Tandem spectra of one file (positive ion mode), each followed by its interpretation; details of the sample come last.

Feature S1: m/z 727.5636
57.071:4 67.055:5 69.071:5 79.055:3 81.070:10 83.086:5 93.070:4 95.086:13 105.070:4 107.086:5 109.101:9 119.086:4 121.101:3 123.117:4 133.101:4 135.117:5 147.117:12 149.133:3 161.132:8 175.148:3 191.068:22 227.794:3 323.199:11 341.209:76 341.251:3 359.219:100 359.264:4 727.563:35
Best ion formula, uncertain: C47H76NaO4+. tR 1283 s.

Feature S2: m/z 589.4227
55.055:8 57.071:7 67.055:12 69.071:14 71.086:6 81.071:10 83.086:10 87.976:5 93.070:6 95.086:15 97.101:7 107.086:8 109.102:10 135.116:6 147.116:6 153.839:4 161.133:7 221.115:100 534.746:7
Best ion formula, uncertain: C32H62O7P+. This scan alone may not settle the call. Much of the strong signal is not assigned to this ion. tR 1286 s.

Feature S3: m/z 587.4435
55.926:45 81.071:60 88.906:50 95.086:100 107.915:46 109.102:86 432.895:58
A weak lead: PA O-30:1, C33H65O7P, [M+H-H2O]+. Confidence 0.55. tR 1295 s.
Fragment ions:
- m/z 81.071 C6H9+
- m/z 95.086 C7H11+
- m/z 109.102 C8H13+

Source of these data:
Sample origin: Homo sapiens
Mass spectrometer: Q Exactive Plus
Study design: Blood plasma lipid extracts from lean non-diabetic, obese non-diabetic and obese type 2 diabetic individuals were profiled to identify and quantify oxidized complex lipids (epilipidome). The design compares three phenotype groups with about 50 individuals each.
Extract: MTBE/methanol
Material: blood plasma
Title: Epilipidomics platform for holistic profiling of oxidized complex lipids in blood plasma of obese individuals
Repository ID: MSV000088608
